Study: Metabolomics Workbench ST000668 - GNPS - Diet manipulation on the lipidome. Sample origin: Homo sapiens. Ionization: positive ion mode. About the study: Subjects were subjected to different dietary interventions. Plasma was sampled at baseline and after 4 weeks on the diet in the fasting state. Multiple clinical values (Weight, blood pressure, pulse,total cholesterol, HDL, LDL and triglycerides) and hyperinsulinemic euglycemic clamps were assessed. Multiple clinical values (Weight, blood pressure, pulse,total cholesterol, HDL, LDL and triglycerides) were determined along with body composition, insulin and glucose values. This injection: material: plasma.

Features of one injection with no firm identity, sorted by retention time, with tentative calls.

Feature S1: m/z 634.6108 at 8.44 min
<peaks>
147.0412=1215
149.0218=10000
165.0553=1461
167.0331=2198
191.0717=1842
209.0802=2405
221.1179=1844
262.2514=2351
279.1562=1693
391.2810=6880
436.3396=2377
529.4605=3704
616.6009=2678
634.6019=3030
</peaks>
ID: Composition C41H80NO3+; not identified further.

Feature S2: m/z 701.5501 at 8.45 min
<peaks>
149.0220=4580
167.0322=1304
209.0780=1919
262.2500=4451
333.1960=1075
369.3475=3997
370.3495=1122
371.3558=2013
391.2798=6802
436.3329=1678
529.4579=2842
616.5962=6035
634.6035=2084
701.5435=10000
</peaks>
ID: Tentatively the lipid CE 18:3;O2 (C45H74O4, [M+Na]+). Another ion of the same compound would help confirm this. Estimated probability 0.56.
Peak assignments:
  701.5435 C45H74NaO4+ precursor
  391.2798 C22H40NaO4+
  209.0780 C9H14NaO4+
  167.0322 C6H8NaO4+
  149.0220 C8H5O3+

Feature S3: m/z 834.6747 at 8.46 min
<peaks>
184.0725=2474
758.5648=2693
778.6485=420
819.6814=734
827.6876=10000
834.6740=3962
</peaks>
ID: Composition C48H93NNaO8+; not identified further. Another ion of the same compound would help confirm this. Some main peaks are unassigned, so the spectrum may be mixed.

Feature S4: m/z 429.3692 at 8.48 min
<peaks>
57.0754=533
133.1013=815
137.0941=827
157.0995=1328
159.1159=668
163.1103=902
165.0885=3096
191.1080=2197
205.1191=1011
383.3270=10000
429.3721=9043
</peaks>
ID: Tentative composition C29H49O2+. This scan alone may not settle the call.

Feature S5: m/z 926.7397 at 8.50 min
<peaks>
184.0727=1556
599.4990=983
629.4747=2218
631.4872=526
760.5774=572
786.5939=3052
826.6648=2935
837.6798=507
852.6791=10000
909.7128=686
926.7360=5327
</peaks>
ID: Tentative composition C55H101NNaO8+. Another ion of the same compound would help confirm this.

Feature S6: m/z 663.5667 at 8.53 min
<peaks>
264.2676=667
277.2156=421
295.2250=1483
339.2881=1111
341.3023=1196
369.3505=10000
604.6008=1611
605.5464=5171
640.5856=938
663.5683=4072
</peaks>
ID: Likely formula C45H74O3 ([M+H]+, ion C45H75O3+). Likely class: Steroids and steroid derivatives. Estimated probability 0.91.
Peak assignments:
  663.5683 C45H75O3+ precursor
  369.3505 C27H45+
  341.3023 C21H41O3+
  339.2881 C21H39O3+
  295.2250 C18H31O3+
  277.2156 C18H29O2+
Candidates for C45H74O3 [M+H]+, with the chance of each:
  CCCCCc1oc(CCCCCCC(=O)OC2CCC3(C)C(=CCC4C3CCC3(C)C(C(C)CCCC(C)C)CCC43)C2)c(C)c1C (14%)
  none of these (86%)

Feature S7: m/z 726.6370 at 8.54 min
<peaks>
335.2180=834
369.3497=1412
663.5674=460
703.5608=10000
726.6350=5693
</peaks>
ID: Tentative composition C47H84NO4+. This scan alone may not settle the call. Some main peaks are unassigned, so the spectrum may be mixed.

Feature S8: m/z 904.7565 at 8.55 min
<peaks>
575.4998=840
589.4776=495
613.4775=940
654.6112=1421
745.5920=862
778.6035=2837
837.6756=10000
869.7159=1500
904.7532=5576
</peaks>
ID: Composition C55H102NO8+; not identified further. Some main peaks are unassigned, so the spectrum may be mixed.

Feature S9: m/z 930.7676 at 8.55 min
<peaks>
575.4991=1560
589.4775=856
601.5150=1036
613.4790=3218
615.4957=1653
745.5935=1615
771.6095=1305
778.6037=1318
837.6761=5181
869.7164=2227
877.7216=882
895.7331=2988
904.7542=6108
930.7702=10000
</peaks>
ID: Tentative composition C57H104NO8+. Likely class: Glycerolipids. This scan alone may not settle the call. Estimated probability 0.89.
Peak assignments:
  930.7702 C57H104NO8+ precursor
  904.7542 C55H102NO8+ (C2H2 lost)
  895.7331 C57H99O7+ (H2O + NH3 lost)
  877.7216 C57H97O6+ (2 H2O + NH3 lost)
  869.7164 C55H97O7+ (C2H7NO lost)
  771.6095 C48H83O7+
  745.5935 C46H81O7+
  615.4957 C39H67O5+
  613.4790 C39H65O5+
  601.5150 C39H69O4+
  589.4775 C37H65O5+
  575.4991 C37H67O4+

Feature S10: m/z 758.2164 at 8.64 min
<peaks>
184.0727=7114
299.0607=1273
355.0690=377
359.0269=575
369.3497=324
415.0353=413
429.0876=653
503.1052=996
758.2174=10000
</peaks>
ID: Likely siloxane background ion. Estimated probability 0.95.

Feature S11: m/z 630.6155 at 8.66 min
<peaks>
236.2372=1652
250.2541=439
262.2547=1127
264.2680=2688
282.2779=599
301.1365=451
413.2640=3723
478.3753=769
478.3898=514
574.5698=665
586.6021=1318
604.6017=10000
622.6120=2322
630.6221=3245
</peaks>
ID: Probably Cer 42:2;O2, C42H81NO3, as [M+H-H2O]+. Estimated probability 0.74.
Peak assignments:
  630.6221 C42H80NO2+ precursor
  604.6017 C40H78NO2+ (C2H2 lost)
  282.2779 C18H36NO+
  264.2680 C18H34N+
  250.2541 C17H32N+
  236.2372 C16H30N+

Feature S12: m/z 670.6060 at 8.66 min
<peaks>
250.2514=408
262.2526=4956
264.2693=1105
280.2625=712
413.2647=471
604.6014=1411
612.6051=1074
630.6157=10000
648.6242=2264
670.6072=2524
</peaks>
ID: Tentatively the lipid Cer 42:2;O2 (C42H81NO3, [M+Na]+). Estimated probability 0.53.
Peak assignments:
  670.6072 C42H81NNaO3+ precursor
  280.2625 C18H34NO+
  264.2693 C18H34N+
  262.2526 C18H32N+

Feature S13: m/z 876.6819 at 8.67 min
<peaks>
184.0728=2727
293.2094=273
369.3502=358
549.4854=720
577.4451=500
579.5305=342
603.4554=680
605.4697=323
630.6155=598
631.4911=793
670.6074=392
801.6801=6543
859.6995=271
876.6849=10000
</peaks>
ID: Tentative composition C52H95NO7P+.

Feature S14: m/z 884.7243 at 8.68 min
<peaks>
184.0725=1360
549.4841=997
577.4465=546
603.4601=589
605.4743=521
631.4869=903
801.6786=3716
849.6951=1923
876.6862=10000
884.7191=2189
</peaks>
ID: Tentative composition C55H98NO7+. Another ion of the same compound would help confirm this. Some main peaks are unassigned, so the spectrum may be mixed.

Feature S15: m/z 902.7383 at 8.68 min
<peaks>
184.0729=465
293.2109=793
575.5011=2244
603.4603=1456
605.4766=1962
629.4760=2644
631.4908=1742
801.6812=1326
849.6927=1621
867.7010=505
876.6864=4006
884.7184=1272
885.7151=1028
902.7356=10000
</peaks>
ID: Tentative composition C55H100NO8+. Estimated probability 0.89.
Peak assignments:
  902.7356 C55H100NO8+ precursor
  885.7151 C55H97O8+ (NH3 lost)
  867.7010 C55H95O7+ (H2O + NH3 lost)
  849.6927 C55H93O6+ (2 H2O + NH3 lost)
  801.6812 C50H91NO6+•
  631.4908 C39H67O6+
  629.4760 C39H65O6+
  605.4766 C37H65O6+
  603.4603 C37H63O6+
  575.5011 C37H67O4+
  293.2109 C18H29O3+
  184.0729 C9H12O4+•
